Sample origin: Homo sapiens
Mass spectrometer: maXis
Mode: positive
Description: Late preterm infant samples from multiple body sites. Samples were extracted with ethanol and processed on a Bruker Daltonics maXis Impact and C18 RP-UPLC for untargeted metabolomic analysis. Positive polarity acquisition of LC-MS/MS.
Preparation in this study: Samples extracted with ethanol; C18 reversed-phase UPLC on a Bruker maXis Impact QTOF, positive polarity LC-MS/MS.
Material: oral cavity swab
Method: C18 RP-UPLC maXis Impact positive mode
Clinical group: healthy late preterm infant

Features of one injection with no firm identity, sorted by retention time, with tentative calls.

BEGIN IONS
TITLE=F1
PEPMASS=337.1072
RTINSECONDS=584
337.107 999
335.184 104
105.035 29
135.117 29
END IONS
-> Tentative composition C18H18NaO5+. A better scan would help confirm this.

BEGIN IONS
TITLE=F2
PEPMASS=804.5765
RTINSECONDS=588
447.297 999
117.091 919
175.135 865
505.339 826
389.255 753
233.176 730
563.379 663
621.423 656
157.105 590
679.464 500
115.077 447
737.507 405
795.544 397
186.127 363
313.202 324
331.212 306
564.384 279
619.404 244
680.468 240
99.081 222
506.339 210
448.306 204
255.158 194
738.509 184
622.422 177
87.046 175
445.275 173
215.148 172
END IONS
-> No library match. Formula: undetermined. By mass alone: 115.077 C6H11O2+.

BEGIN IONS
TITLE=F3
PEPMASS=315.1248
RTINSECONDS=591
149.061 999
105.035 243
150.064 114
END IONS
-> [M+H]+ of C18H18O5; probably Diethylene glycol dibenzoate, O=C(OCCOCCOC(=O)c1ccccc1)c1ccccc1 or a near isomer.
Fragment ions: 105.035 C7H5O+; 149.061 C9H9O2+
Possible structures for C18H18O5 [M+H]+ (probability): Diethylene glycol dibenzoate, O=C(OCCOCCOC(=O)c1ccccc1)c1ccccc1 0.45; something else 0.55

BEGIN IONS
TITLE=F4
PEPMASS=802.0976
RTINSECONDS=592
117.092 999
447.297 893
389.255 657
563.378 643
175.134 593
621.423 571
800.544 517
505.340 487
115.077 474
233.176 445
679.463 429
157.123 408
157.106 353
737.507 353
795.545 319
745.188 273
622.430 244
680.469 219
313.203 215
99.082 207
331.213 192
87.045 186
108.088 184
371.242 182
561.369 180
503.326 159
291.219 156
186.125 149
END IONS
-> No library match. Formula: undetermined. By mass alone: 87.045 C4H7O2+.

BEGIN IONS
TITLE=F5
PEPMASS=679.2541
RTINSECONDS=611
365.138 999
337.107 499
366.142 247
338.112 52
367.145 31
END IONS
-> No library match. Candidate ion formulas, none certain: C40H39O10+ (score 0.15, explains 96%).

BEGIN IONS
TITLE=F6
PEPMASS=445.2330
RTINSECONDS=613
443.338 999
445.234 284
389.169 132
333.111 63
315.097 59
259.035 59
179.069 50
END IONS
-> Tentative composition C20H39NaO7P+. Some main peaks are unassigned, so the spectrum may be mixed.

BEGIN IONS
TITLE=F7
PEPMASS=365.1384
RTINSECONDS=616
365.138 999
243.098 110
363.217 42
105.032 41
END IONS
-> Tentative composition C20H22NaO5+. A better scan would help confirm this.
Fragment ions: 243.098 C13H16NaO3+; 365.138 precursor

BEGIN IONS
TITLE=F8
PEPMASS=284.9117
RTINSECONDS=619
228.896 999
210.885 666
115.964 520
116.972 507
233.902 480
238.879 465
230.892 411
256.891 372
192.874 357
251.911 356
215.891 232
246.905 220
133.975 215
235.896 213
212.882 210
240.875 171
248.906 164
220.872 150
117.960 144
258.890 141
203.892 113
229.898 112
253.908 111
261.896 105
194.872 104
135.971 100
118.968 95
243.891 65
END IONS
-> Likely inorganic or metal-containing ion.

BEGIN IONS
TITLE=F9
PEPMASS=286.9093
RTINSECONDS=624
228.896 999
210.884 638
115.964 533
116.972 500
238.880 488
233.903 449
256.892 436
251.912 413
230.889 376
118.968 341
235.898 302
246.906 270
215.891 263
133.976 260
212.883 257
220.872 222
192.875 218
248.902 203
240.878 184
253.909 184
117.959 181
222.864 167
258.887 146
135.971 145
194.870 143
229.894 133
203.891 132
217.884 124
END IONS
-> Likely inorganic or metal-containing ion.

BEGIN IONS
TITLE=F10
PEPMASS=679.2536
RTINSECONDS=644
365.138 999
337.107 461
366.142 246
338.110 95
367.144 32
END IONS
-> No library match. Candidate ion formulas, none certain: C40H39O10+ (score 0.16, explains 100%).

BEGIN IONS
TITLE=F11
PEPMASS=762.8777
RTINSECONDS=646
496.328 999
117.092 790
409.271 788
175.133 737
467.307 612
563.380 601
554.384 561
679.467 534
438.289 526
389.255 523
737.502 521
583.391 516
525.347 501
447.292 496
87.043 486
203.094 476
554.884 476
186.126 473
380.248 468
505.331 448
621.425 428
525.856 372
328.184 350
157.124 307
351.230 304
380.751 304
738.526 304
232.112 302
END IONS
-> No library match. Formula: undetermined. By mass alone: 87.043 C4H7O2+.

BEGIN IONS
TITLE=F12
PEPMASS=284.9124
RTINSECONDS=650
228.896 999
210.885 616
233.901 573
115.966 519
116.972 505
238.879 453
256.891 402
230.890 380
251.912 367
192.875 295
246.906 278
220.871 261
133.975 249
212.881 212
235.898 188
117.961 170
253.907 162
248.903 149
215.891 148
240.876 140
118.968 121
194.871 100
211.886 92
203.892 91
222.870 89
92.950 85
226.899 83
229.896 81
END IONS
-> Likely inorganic or metal-containing ion.

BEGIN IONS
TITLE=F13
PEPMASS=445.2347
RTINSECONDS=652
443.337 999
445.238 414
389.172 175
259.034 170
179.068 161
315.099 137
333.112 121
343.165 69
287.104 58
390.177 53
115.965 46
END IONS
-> Tentative composition C20H39NaO7P+.

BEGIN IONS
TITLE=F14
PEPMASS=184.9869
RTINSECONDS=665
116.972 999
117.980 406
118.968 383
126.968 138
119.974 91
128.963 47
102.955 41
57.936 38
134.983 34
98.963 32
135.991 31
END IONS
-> Likely inorganic or metal-containing ion.

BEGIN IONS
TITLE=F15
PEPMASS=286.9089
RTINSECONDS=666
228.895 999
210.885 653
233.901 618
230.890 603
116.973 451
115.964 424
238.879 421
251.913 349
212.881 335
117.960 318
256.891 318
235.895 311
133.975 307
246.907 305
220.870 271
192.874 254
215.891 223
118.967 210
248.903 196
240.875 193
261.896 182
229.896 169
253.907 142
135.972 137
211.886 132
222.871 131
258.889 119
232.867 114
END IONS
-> Likely inorganic or metal-containing ion.

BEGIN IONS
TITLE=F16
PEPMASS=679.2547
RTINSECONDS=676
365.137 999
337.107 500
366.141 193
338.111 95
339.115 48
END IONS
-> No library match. Candidate ion formulas, none certain: C40H39O10+ (score 0.15, explains 96%).

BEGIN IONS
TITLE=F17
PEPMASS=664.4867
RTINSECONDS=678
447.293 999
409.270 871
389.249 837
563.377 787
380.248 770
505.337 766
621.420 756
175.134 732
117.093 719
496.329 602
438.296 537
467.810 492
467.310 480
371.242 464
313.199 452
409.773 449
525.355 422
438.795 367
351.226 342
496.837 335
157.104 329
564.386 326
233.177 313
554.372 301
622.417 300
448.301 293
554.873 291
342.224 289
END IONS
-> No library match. Formula: undetermined. By mass alone: 117.093 C6H13O2+.

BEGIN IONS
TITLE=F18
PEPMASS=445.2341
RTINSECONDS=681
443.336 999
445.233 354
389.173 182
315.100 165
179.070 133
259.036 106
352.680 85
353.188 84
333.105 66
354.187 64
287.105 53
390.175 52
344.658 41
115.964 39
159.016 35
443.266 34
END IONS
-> Tentative composition C20H39NaO7P+.

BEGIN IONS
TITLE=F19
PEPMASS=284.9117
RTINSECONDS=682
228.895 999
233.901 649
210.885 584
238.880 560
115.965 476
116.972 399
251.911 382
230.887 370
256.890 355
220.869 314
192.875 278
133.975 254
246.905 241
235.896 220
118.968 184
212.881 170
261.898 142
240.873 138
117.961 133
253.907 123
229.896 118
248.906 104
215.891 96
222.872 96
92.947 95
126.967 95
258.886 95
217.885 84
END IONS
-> Likely inorganic or metal-containing ion.
